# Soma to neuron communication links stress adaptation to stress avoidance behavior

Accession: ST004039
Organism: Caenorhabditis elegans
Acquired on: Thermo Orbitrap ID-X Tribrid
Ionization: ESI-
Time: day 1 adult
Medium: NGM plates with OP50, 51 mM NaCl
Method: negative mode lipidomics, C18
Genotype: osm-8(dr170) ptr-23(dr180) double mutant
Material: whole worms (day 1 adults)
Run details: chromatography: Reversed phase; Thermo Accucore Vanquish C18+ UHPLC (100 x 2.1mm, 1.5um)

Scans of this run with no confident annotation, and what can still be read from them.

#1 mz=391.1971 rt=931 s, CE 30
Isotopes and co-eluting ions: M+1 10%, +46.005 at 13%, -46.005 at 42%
(50.962,16) (54.927,15) (59.014,100)(C2H3O2-) (87.009,23)(C3H3O3-) (176.008,16) (176.139,16)
Result: Tentative composition C18H31O9-. This scan alone may not settle the call. (p = 0.83)

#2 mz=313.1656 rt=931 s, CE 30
(50.916,20) (59.014,100)(C2H3O2-) (73.030,23)(C3H5O2-) (87.008,27)(C3H3O3-) (91.022,42) (103.093,22) (211.950,24) (293.067,21)
Result: Tentative composition C16H25O6-. This scan alone may not settle the call. (p = 0.76) The spectrum may be mixed.

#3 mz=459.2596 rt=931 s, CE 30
(59.014,100)(C2H3O2-) (70.018,26) (113.061,26)(C6H9O2-) (125.982,24)
Result: Tentative composition C23H39O9-. This scan alone may not settle the call. (p = 0.88) The spectrum may be mixed.

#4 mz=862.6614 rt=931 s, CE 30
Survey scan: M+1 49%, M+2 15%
(101.025,58)(C4H5O3-) (113.024,28)(C5H5O3-) (119.035,48)(C4H7O4-) (337.911,16) (410.365,52)(C25H48NO3-) (411.368,67) (412.371,45)(C29H48O-•) (449.871,16) (804.649,100)
Result: Tentative composition C47H92NO12-. (p = 0.89)

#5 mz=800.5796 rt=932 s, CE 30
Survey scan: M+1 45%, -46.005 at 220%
(136.870,5) (170.793,5) (210.268,4) (267.234,12)(C17H31O2-) (269.249,14)(C17H33O2-) (281.249,100)(C18H33O2-) (295.265,27)(C19H35O2-) (296.269,14) (386.969,5) (525.746,5) (800.586,28)(precursor)
Result: Composition C44H83NO9P-; not identified further. Likely class: Glycerophospholipids. This scan alone may not settle the call. (p = 0.95)

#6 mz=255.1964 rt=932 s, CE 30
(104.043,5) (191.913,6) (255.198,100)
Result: Tentative composition C15H27O3-. This scan alone may not settle the call. The spectrum may be mixed.

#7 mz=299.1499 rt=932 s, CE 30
(59.014,100)(C2H3O2-) (87.009,37)(C3H3O3-) (110.109,39) (140.973,29) (217.004,43) (299.151,97)(precursor)
Result: Composition C15H23O6-; not identified further. This scan alone may not settle the call. (p = 0.96) The spectrum may be mixed.

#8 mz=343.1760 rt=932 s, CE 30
(57.035,22)(C3H5O-) (57.967,20) (59.014,100)(C2H3O2-) (113.035,22) (187.102,22)
Result: Tentative composition C17H27O7-. (p = 0.87) The spectrum may be mixed.

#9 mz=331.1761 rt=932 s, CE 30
(59.014,100)(C2H3O2-) (71.879,7) (271.119,14)(C13H19O6- (C3H8O lost)) (331.178,12)(precursor)
Result: Tentative composition C16H27O7-. (p = 0.86) The spectrum may be mixed.

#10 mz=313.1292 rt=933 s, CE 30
(59.014,100)(C2H3O2-) (87.009,26)(C3H3O3-) (91.022,54) (97.066,23)(C6H9O-) (174.084,21)
Result: Tentative composition C15H21O7-. This scan alone may not settle the call. (p = 0.81) The spectrum may be mixed.

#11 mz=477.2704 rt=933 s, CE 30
(54.070,20) (57.035,33)(C3H5O-) (59.014,100)(C2H3O2-) (65.083,17) (73.030,20)(C3H5O2-) (97.066,40)(C6H9O-) (99.045,23)(C5H7O2-) (113.061,31)(C6H9O2-) (141.849,19) (274.163,18) (356.986,21)
Result: Tentative composition C23H41O10-. This scan alone may not settle the call. (p = 0.83) The spectrum may be mixed.

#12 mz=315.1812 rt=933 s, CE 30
(57.034,24)(C3H5O-) (59.014,100)(C2H3O2-) (80.883,15) (87.009,17)(C3H3O3-) (255.127,18) (255.233,22) (312.100,13) (315.181,31)(precursor)
Result: Tentative composition C16H27O6-. (p = 0.66) The spectrum may be mixed.

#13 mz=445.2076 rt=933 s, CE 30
(57.035,34)(C3H5O-) (59.014,100)(C2H3O2-) (80.079,23) (87.009,28)(C3H3O3-) (97.066,24)(C6H9O-) (193.789,25) (342.929,24)
Result: Tentative composition C21H33O10-. (p = 0.62) The spectrum may be mixed.

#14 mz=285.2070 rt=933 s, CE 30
(59.014,75)(C2H3O2-) (68.887,28) (87.009,52)(C3H3O3- (C13H26O lost)) (97.909,25) (183.228,21) (267.199,43) (285.207,100)(precursor)
Result: Composition C16H29O4-; not identified further. This scan alone may not settle the call. (p = 0.95) The spectrum may be mixed.

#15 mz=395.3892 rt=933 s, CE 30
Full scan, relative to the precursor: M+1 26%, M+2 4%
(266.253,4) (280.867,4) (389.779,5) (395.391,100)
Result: Tentative composition C26H51O2-. This scan alone may not settle the call.

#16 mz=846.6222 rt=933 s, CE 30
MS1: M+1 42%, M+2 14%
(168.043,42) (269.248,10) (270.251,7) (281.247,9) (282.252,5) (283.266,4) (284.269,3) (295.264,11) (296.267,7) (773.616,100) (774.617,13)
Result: Composition C46H89NO10P-; not identified further.

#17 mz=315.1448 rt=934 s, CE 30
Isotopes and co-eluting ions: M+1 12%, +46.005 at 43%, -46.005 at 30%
(59.014,100)(C2H3O2-) (72.968,10) (87.009,23)(C3H3O3-) (315.145,29)(precursor)
Result: Composition C15H23O7-; not identified further. This scan alone may not settle the call. (p = 0.96)

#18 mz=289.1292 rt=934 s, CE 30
(59.014,100)(C2H3O2-) (60.017,10) (97.066,12)(C6H9O- (C7H12O6 lost)) (104.051,6) (204.975,7) (208.768,6) (228.976,10)
Result: Composition C13H21O7-; not identified further. This scan alone may not settle the call. (p = 0.93) The spectrum may be mixed.

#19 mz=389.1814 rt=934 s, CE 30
(59.014,100)(C2H3O2-) (87.009,5)(C3H3O3-) (255.267,4) (369.281,4)
Result: Tentative composition C18H29O9-. (p = 0.67) The spectrum may be mixed.

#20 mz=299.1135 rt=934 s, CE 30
(59.014,100)(C2H3O2-) (87.009,62)(C3H3O3-) (97.066,39)(C6H9O-) (186.924,32) (217.004,51)
Result: Tentative composition C14H19O7-. (p = 0.85) The spectrum may be mixed.

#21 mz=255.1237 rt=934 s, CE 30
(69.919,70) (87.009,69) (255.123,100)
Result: Composition C13H19O5-; not identified further. This scan alone may not settle the call. The spectrum may be mixed.

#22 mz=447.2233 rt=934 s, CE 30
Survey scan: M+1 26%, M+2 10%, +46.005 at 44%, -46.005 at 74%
(57.034,40)(C3H5O-) (59.014,100)(C2H3O2-) (87.009,44)(C3H3O3-) (97.066,40)(C6H9O-) (113.061,36)(C6H9O2-) (115.953,33) (212.929,35) (236.265,33)
Result: Tentative composition C21H35O10-. (p = 0.54)

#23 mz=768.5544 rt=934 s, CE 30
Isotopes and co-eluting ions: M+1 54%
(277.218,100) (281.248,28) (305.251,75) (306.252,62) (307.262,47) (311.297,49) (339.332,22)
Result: Composition C43H79NO8P-; not identified further. This scan alone may not settle the call.

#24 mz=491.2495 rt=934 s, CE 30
(57.035,47)(C3H5O-) (59.014,100)(C2H3O2-) (86.084,36) (445.875,40)
Result: Tentative composition C23H39O11-. Another ion of the same compound would help confirm this. (p = 0.84) The spectrum may be mixed.

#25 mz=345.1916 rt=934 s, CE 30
(59.014,100)(C2H3O2-) (87.009,27)(C3H3O3-) (218.016,13)
Result: Tentative composition C17H29O7-. (p = 0.89) The spectrum may be mixed.
